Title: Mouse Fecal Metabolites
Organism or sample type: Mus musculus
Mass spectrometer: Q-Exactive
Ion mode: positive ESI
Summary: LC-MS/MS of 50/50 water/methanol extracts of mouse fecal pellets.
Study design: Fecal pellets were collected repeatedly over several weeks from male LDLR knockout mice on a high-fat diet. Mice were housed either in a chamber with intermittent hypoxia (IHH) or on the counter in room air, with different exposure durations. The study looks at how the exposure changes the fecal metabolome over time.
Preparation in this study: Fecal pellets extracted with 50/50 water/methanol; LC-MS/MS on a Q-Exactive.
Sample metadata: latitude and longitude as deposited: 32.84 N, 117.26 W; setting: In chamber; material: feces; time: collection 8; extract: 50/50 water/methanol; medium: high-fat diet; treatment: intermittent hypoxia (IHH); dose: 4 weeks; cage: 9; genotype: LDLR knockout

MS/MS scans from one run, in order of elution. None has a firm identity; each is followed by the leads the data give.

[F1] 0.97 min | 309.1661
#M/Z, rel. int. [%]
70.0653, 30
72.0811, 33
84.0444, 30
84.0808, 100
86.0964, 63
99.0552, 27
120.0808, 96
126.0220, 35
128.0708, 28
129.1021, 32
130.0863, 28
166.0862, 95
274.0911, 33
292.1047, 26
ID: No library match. Candidate ion formulas, none certain: C12H25N2O7+ (87% of fragment height). Losses from the precursor: C6H12O6 to 129.1021. Small ions: 99.0552 C4H7N2O+, 86.0964 C5H12N+, 84.0808 C5H10N+, 84.0444 C4H6NO+, 72.0811 C4H10N+, 70.0653 C4H8N+. Often a marker: 86.0964 (leucine or isoleucine immonium), 84.0808 (lysine or pipecolate immonium), 84.0444 (glutamate or glutamine fragment); isomers are possible.

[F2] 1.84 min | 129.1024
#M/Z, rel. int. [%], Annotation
55.0546, 8, C4H7+
72.0810, 31, C4H10N+
74.0239, 11, 
84.0445, 76, C4H6NO+
84.0808, 100, C5H10N+
87.0041, 75, 
88.9526, 10, 
96.0093, 12, 
97.0076, 40, 
107.9504, 8, 
113.9638, 29, 
120.0239, 8, 
125.9612, 13, 
129.1023, 9, precursor
ID: Ion C6H13N2O+, likely [M+H]+ of C6H12N2O; structure open.

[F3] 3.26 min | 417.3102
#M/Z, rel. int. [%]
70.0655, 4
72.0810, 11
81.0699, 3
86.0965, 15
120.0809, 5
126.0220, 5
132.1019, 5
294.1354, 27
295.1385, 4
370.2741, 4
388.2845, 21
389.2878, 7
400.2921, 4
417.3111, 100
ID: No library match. No formula scored well. Small ions: 120.0809 C8H10N+, 86.0965 C5H12N+, 81.0699 C6H9+, 72.0810 C4H10N+, 70.0655 C4H8N+. Often a marker: 120.0809 (phenylalanine immonium), 86.0965 (leucine or isoleucine immonium); isomers are possible.

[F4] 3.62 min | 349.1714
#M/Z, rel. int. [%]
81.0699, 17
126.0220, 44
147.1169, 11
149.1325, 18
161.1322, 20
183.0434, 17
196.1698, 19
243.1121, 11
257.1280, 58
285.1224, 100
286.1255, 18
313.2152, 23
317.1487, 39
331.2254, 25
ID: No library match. No formula scored well. Small ions: 161.1322 C12H17+, 149.1325 C11H17+, 147.1169 C11H15+, 81.0699 C6H9+.

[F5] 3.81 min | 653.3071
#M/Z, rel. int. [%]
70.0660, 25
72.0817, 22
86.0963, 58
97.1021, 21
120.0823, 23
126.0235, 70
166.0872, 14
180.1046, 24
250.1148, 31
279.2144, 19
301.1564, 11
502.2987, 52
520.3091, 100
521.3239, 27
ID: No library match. No formula scored well. Small ions: 166.0872 C9H12NO2+, 97.1021 C7H13+, 86.0963 C5H12N+, 72.0817 C4H10N+, 70.0660 C4H8N+. Often a marker: 86.0963 (leucine or isoleucine immonium), 70.0660 (proline immonium); isomers are possible.

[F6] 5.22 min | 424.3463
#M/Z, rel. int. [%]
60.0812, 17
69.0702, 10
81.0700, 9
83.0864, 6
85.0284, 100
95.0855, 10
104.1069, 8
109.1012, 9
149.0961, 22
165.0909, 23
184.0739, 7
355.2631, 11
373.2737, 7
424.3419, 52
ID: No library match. No formula scored well. Small ions: 109.1012 C8H13+, 104.1069 C5H14NO+, 95.0855 C7H11+, 85.0284 C4H5O2+, 83.0864 C6H11+, 81.0700 C6H9+, 69.0702 C5H9+, 60.0812 C3H10N+. Often a marker: 85.0284 (the acylcarnitine marker); isomers are possible.

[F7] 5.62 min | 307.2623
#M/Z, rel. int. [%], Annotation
67.0545, 68, C5H7+
69.0702, 41, C5H9+
71.0858, 45, C5H11+
79.0543, 37, C6H7+
81.0700, 100, C6H9+
93.0699, 73, C7H9+
95.0855, 87, C7H11+
107.0855, 69, C8H11+
109.1012, 53, C8H13+
121.1012, 89, C9H13+
135.1169, 63, C10H15+
149.0961, 43, C10H13O+
179.1430, 44, C12H19O+
277.2155, 68, C18H29O2+
ID: A weak lead: FA 20:3, C20H34O2, [M+H]+.

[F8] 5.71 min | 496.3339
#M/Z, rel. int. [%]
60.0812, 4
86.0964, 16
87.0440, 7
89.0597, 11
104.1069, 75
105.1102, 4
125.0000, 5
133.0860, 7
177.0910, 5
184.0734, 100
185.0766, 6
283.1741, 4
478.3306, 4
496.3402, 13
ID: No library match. No formula scored well. Small ions: 104.1069 C5H14NO+, 89.0597 C4H9O2+, 87.0440 C4H7O2+, 86.0964 C5H12N+. Often a marker: 104.1069 (choline); isomers are possible.
